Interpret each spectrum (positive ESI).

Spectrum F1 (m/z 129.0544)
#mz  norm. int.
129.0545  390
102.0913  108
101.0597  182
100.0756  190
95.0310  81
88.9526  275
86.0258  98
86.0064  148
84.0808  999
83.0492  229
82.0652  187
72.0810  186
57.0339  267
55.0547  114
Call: Losses from the precursor: CO to 101.0597, CH2O2 to 83.0492, C2H2O3 to 55.0547. Low-mass fragments fit 101.0597 C5H9O2+, 83.0492 C5H7O+, 57.0339 C3H5O+, 55.0547 C4H7+. It comes off at 6.9 min.

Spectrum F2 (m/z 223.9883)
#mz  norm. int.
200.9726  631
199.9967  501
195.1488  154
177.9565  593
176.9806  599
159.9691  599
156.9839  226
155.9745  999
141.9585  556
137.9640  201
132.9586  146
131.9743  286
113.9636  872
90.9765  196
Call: Likely inorganic or metal-containing ion. It comes off at 6.7 min.

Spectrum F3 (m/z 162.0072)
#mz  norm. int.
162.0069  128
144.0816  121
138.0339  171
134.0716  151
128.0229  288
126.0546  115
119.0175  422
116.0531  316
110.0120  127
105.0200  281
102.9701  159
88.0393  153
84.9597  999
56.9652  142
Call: Likely inorganic or metal-containing ion. A better scan would help confirm this. It comes off at 6.9 min.

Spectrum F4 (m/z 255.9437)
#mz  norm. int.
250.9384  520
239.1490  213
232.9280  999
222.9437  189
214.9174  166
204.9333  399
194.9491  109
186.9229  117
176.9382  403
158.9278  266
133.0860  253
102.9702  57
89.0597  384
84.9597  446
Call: Likely inorganic or metal-containing ion. It comes off at 6.9 min.

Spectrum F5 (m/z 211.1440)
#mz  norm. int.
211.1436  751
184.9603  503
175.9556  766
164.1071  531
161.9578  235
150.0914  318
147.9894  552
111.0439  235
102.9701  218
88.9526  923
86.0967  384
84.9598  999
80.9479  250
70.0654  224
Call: Likely formula C11H15NO2 ([M+NH4]+, ion C11H19N2O2+). Much of the strong signal is not assigned to this ion. It comes off at 7.0 min.

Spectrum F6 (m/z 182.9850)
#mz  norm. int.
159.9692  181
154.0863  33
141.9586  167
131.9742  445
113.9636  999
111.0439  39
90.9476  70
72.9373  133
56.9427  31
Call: Likely inorganic or metal-containing ion. It comes off at 7.0 min.

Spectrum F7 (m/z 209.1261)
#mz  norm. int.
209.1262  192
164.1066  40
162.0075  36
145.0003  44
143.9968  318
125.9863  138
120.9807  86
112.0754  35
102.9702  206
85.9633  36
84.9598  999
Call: The ion is C9H18N2NaO2+. This ion alone may not settle the call. Much of the strong signal is not assigned to this ion. It comes off at 7.1 min.

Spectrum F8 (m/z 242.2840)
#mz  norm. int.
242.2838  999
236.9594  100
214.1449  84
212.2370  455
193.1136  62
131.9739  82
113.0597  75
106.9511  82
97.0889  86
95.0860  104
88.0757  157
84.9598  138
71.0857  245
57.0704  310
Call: The ion is C16H36N+. It comes off at 6.8 min.

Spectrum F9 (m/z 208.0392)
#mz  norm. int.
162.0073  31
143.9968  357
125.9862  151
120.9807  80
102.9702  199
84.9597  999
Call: Likely calcium adduct ion: CaC7H10N3O2+. It comes off at 6.8 min.

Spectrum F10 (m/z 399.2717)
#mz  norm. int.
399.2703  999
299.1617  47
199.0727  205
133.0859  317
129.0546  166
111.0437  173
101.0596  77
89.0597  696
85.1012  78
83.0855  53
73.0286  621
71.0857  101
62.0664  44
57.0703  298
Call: Likely formula C20H40O6 ([M+Na]+, ion C20H40NaO6+). A better scan would help confirm this. It comes off at 6.9 min.
Annotated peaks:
  57.0703 C4H9+
  71.0857 C5H11+
  73.0286 C3H5O2+
  83.0855 C6H11+
  85.1012 C6H13+
  89.0597 C4H9O2+
  101.0596 C5H9O2+
  111.0437 C6H7O2+
  129.0546 C6H9O3+
  133.0859 C6H13O3+
  399.2703 C20H40NaO6+ precursor

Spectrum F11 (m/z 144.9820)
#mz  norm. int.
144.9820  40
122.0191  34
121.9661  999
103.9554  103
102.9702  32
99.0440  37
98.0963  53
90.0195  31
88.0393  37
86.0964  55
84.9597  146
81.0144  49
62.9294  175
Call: Likely inorganic or metal-containing ion. It comes off at 6.7 min.

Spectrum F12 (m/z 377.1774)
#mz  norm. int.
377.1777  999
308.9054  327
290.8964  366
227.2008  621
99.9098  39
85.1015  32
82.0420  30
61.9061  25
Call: Ion formula probably C15H30NaO9+. This ion alone may not settle the call. It comes off at 6.8 min.

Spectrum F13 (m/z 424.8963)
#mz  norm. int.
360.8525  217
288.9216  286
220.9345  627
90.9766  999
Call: Likely inorganic or metal-containing ion. A better scan would help confirm this. It comes off at 6.9 min.

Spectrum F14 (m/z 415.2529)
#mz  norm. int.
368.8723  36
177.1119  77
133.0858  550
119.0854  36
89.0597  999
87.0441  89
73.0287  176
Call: [M+H]+ of C18H38O10; best candidate, uncertain: Nonaethylene glycol, OCCOCCOCCOCCOCCOCCOCCOCCOCCO. Class: Organooxygen compounds. It comes off at 7.0 min.
Annotated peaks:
  73.0287 C3H5O2+
  87.0441 C4H7O2+
  89.0597 C4H9O2+
  133.0858 C6H13O3+
  177.1119 C8H17O4+
Candidates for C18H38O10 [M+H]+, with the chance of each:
  Nonaethylene glycol, OCCOCCOCCOCCOCCOCCOCCOCCOCCO: 0.53
  none of these: 0.47

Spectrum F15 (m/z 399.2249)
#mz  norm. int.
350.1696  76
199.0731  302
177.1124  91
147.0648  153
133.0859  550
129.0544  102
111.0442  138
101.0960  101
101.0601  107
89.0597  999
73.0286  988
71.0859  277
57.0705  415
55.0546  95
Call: Low-mass fragments fit 133.0859 C6H13O3+, 111.0442 C6H7O2+, 101.0960 C6H13O+, 101.0601 C5H9O2+, 89.0597 C4H9O2+, 73.0286 C3H5O2+, 71.0859 C5H11+, 57.0705 C4H9+, 55.0546 C4H7+. It comes off at 7.0 min.

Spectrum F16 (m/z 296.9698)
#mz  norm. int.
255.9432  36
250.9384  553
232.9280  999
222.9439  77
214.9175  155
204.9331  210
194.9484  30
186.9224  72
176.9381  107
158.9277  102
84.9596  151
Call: Likely inorganic or metal-containing ion. It comes off at 6.8 min.

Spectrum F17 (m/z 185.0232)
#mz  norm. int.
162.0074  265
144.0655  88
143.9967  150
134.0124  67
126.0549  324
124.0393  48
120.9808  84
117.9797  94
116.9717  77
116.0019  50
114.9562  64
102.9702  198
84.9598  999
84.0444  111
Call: Likely calcium adduct ion: CaC5H9N2O3+. It comes off at 6.8 min.

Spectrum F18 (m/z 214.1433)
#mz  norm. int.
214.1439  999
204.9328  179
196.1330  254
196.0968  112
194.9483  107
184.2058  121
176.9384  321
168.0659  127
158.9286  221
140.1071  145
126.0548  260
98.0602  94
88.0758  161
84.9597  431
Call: Ion formula probably C11H20NO3+. The call may need more than this one scan. It comes off at 7.0 min.

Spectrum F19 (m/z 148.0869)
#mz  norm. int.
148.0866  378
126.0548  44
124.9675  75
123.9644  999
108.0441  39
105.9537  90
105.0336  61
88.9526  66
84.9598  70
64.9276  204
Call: Ion formula probably C8H10N3+. A better scan would help confirm this. Much of the strong signal is not assigned to this ion. It comes off at 7.0 min.

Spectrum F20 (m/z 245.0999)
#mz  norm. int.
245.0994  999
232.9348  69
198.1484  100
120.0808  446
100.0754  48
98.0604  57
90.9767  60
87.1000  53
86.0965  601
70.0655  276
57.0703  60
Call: Low-mass fragments fit 120.0808 C8H10N+, 98.0604 C5H8NO+, 86.0965 C5H12N+, 70.0655 C4H8N+, 57.0703 C4H9+. It comes off at 6.8 min.

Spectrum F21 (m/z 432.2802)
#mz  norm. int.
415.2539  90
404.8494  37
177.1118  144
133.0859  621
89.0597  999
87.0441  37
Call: Likely Nonaethylene glycol, OCCOCCOCCOCCOCCOCCOCCOCCOCCO (C18H38O10, [M+NH4]+). Class: Organooxygen compounds. It comes off at 6.8 min.
Annotated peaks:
  89.0597 C4H9O2+ (*CCOCCO)
  133.0859 C6H13O3+ (*CCOCCOCCO)
  177.1118 C8H17O4+ (*CCOCCOCCOCCO)
  415.2539 C18H39O10+ (NH3 lost)
Candidates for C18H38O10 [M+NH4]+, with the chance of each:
  Nonaethylene glycol, OCCOCCOCCOCCOCCOCCOCCOCCOCCO: 0.87
  none of these: 0.13

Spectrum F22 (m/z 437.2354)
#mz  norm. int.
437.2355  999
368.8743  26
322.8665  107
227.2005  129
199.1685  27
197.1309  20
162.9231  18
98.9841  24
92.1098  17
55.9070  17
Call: Likely Nonaethylene glycol, OCCOCCOCCOCCOCCOCCOCCOCCOCCO (C18H38O10, [M+Na]+). Class: Organooxygen compounds. This ion alone may not settle the call. It comes off at 6.8 min.
Annotated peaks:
  199.1685 C12H23O2+
  227.2005 C14H27O2+
  437.2355 C18H38NaO10+ precursor

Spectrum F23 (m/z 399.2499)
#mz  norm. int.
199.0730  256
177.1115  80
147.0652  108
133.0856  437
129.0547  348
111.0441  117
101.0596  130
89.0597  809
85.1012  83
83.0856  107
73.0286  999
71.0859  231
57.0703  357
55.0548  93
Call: Likely Tri(butoxyethyl)phosphate, CCCCOCCOP(=O)(OCCOCCCC)OCCOCCCC (C18H39O7P, [M+H]+). It comes off at 7.0 min.
Annotated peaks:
  55.0548 C4H7+
  57.0703 C4H9+ (*CCCC)
  71.0859 C5H11+
  73.0286 C3H5O2+
  83.0856 C6H11+
  85.1012 C6H13+
  89.0597 C4H9O2+
  101.0596 C5H9O2+
  111.0441 C6H7O2+
  129.0547 C6H9O3+
  133.0856 C6H13O3+
  147.0652 C6H11O4+
  177.1115 C8H17O4+
  199.0730 C6H16O5P+
Candidates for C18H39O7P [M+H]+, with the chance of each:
  Tri(butoxyethyl)phosphate, CCCCOCCOP(=O)(OCCOCCCC)OCCOCCCC: 0.71
  none of these: 0.29

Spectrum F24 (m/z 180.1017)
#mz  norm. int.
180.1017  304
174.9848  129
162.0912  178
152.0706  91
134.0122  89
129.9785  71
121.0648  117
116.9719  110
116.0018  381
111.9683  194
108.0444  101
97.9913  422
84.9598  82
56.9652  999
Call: Likely formula C10H13NO2 ([M+H]+, ion C10H14NO2+). Much of the strong signal is not assigned to this ion. It comes off at 6.9 min.

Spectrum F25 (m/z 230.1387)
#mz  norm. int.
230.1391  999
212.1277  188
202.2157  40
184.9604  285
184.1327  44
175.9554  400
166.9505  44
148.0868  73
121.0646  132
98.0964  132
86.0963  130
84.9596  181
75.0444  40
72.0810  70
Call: Ion formula probably C11H20NO4+. A better scan would help confirm this. It comes off at 6.9 min.

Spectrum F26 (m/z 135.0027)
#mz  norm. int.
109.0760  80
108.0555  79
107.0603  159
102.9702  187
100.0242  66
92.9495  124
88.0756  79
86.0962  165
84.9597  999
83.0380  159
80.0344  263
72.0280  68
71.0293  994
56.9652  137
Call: Unassigned. It comes off at 6.8 min.

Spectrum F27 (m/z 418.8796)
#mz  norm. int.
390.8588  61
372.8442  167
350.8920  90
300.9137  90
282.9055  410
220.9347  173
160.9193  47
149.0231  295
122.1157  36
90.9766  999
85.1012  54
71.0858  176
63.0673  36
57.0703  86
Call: Likely inorganic or metal-containing ion. It comes off at 6.9 min.

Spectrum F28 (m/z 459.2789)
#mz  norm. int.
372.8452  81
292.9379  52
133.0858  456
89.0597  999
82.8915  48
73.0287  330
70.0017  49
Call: Likely decaethylene glycol, OCCOCCOCCOCCOCCOCCOCCOCCOCCOCCO (C20H42O11, [M+H]+). Class: Organooxygen compounds. It comes off at 6.8 min.
Annotated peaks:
  73.0287 C3H5O2+
  89.0597 C4H9O2+ (*CCOCCO)
  133.0858 C6H13O3+ (*CCOCCOCCO)
Candidates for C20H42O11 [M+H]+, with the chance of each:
  decaethylene glycol, OCCOCCOCCOCCOCCOCCOCCOCCOCCOCCO: 0.89
  none of these: 0.11

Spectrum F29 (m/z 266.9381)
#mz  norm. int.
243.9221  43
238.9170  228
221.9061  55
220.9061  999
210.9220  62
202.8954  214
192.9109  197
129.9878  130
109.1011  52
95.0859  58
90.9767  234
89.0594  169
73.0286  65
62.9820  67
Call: Likely inorganic or metal-containing ion. It comes off at 7.0 min.

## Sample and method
Mass spectrometer: Q Exactive
Study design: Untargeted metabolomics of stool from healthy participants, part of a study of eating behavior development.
Run type: blank
Method: C18 RP-UHPLC, Q Exactive, positive mode
Dataset: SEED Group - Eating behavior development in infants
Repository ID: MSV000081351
